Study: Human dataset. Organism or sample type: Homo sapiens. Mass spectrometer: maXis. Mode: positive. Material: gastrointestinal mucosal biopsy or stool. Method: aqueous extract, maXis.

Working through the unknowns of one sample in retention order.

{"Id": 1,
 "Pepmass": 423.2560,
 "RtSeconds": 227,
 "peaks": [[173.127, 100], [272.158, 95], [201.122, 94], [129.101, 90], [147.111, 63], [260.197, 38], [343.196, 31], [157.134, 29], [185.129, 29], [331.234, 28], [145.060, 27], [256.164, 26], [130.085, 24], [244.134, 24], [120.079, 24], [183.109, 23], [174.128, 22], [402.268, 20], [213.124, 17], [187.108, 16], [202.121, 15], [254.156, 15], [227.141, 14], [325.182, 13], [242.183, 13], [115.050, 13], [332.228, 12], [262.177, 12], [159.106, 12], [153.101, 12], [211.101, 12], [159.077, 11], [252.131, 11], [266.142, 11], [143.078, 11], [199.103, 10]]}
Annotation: Small ions: 157.134 C8H17N2O+, 147.111 C6H15N2O2+, 145.060 C5H9N2O3+.

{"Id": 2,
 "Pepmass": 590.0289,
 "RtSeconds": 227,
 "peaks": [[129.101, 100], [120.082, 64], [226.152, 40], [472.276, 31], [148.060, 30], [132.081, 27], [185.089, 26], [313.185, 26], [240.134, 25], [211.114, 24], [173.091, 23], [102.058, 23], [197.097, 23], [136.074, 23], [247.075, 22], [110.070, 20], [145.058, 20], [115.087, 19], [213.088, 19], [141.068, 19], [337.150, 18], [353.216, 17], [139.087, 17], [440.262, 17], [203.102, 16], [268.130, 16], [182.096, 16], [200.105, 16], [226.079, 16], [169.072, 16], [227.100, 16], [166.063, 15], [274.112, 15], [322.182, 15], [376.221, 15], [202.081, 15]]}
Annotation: Small ions: 139.087 C7H11N2O+, 132.081 C9H10N+, 115.087 C5H11N2O+.

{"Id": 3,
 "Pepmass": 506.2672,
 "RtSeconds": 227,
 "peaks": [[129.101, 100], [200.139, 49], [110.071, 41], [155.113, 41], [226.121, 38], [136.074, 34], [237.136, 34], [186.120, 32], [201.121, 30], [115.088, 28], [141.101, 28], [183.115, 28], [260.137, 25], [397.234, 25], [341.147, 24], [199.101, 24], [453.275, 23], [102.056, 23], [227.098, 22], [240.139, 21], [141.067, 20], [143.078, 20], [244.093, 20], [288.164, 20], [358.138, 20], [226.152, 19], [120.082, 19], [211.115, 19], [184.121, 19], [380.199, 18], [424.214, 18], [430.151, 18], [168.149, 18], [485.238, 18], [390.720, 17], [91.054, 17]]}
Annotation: Small ions: 102.056 C4H8NO2+, 91.054 C7H7+. Possible markers: 91.054 (benzyl or tropylium).

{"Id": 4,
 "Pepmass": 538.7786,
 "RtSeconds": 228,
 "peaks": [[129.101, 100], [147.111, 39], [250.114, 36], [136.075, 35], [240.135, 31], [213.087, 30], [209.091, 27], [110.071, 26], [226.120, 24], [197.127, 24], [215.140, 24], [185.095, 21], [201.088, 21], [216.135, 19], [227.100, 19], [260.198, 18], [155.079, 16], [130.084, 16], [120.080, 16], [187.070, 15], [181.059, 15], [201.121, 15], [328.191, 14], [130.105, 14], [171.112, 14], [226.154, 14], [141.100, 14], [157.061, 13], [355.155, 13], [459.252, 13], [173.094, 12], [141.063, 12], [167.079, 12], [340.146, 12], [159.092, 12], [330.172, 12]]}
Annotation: Small ions: 147.111 C6H15N2O2+.

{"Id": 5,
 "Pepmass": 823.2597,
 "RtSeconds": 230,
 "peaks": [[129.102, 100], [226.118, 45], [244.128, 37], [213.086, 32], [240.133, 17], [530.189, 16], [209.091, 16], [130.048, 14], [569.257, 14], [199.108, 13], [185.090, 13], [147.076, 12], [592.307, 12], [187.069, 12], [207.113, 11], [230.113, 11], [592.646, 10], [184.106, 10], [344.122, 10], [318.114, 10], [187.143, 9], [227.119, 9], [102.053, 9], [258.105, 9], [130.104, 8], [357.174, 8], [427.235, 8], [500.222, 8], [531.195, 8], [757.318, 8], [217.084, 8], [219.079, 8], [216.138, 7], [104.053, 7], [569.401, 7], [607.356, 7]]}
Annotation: Small ions: 102.053 C4H8NO2+.

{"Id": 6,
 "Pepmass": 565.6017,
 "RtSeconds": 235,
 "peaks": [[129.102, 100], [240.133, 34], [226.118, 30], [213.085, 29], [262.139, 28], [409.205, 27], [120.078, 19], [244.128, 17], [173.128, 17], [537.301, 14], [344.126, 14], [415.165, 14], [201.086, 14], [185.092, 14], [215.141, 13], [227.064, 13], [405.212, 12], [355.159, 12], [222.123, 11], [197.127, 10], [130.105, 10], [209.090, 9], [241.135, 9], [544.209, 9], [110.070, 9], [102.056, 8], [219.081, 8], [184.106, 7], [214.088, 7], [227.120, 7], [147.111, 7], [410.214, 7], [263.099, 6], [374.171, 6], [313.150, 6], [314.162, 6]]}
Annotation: Small ions: 147.111 C6H15N2O2+, 102.056 C4H8NO2+.

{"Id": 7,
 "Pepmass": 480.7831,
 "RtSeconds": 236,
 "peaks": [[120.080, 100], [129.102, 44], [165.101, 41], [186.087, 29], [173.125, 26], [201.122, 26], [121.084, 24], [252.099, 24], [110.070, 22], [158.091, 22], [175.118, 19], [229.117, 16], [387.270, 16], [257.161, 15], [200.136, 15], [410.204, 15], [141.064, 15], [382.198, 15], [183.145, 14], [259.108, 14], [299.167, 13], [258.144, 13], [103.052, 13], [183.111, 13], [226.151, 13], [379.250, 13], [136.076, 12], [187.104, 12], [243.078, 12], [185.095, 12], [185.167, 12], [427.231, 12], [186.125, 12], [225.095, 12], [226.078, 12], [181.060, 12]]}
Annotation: Small ions: 136.076 C8H10NO+.

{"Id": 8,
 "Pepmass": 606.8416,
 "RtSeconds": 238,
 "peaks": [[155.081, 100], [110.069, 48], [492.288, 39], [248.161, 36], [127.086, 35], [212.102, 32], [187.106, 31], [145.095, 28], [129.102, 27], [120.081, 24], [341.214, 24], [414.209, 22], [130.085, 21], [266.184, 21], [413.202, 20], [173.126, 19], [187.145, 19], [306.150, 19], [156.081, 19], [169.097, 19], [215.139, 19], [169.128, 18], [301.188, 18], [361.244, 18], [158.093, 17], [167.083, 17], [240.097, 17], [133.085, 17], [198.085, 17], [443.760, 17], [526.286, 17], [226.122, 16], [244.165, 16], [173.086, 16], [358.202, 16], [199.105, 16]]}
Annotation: Small ions: 145.095 C6H13N2O2+.

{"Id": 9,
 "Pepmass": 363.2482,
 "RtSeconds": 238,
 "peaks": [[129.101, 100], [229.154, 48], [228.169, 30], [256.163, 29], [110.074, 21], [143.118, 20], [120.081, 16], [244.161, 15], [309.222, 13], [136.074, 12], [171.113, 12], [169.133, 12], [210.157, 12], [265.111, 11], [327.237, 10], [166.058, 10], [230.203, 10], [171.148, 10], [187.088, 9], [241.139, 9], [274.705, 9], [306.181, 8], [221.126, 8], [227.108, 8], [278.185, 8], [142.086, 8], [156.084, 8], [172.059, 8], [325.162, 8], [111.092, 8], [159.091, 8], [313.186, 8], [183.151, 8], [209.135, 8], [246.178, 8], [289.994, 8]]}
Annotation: Small ions: 111.092 C6H11N2+.

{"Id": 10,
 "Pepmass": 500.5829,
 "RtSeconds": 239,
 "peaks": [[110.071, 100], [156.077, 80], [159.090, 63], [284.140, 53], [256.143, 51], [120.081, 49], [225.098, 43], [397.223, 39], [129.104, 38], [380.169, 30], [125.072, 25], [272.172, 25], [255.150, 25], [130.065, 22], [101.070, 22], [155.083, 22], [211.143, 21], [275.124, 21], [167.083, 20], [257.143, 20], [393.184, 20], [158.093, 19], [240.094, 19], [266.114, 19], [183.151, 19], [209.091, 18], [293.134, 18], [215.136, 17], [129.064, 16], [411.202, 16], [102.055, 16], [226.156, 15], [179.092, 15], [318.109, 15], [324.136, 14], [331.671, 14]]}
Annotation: Small ions: 130.065 C9H8N+, 125.072 C6H9N2O+, 102.055 C4H8NO2+, 101.070 C4H9N2O+. Possible markers: 130.065 (indole methylene).

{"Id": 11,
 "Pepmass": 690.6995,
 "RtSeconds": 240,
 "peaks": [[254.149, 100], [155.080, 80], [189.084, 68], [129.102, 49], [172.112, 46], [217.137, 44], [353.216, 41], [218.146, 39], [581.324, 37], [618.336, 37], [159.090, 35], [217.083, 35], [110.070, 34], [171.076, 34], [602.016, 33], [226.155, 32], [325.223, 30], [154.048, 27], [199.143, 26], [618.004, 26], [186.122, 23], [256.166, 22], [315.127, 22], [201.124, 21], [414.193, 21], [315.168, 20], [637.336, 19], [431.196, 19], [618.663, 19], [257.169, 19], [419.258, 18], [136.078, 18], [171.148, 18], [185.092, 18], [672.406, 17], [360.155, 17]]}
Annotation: Small ions: 172.112 C12H14N+.

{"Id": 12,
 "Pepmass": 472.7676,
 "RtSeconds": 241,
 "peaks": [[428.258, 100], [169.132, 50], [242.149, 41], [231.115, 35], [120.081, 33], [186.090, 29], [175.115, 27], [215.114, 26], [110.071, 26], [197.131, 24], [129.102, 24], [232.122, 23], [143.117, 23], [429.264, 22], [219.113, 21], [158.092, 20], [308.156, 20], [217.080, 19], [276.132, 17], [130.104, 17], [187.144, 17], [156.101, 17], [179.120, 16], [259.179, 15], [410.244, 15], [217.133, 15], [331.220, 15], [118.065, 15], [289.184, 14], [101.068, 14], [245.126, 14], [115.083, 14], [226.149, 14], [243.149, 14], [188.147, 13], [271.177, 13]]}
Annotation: Small ions: 118.065 C8H8N+.

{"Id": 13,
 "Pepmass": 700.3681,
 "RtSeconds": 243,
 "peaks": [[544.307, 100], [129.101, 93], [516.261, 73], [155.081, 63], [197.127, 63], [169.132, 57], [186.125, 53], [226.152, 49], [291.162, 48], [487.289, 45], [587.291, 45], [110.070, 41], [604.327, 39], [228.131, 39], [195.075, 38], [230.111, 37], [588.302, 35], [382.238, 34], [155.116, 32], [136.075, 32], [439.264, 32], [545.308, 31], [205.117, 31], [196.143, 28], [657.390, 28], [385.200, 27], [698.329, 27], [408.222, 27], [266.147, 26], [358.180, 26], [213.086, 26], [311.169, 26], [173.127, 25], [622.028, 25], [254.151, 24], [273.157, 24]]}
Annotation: Tentative formulas, best first: C42H49F3N3O3+, score 0.84. If right, neutral C42H48F3N3O3, [M+H]+.

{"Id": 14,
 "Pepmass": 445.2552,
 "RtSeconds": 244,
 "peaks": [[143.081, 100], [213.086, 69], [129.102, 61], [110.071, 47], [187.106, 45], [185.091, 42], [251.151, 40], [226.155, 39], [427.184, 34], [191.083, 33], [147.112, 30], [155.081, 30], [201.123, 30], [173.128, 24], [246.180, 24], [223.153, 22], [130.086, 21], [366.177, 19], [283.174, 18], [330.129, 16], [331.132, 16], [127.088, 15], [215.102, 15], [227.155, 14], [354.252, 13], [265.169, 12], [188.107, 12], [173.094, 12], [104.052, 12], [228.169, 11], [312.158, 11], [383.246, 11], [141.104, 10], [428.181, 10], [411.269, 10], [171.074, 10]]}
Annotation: Mass differences fit H2S to 411.269. Small ions: 147.112 C6H15N2O2+.

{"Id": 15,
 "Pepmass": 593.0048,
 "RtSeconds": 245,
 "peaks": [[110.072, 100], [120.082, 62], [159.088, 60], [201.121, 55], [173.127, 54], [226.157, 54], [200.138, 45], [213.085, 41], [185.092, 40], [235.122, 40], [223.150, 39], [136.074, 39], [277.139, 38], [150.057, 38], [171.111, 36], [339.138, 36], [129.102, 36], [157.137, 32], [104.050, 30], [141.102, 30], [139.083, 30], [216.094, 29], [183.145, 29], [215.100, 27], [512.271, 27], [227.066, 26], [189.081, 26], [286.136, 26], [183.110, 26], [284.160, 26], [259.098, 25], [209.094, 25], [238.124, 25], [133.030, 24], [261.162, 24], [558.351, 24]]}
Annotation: Small ions: 104.050 C7H6N+.

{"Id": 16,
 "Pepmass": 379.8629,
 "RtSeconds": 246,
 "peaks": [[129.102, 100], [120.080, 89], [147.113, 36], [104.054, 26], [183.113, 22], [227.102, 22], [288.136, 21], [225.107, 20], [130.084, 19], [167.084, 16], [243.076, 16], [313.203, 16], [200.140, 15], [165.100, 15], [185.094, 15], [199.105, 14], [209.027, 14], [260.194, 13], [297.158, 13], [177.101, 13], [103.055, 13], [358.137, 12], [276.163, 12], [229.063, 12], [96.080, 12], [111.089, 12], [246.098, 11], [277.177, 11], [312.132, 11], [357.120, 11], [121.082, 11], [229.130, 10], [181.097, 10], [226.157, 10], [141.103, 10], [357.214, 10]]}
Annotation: Small ions: 141.103 C7H13N2O+.
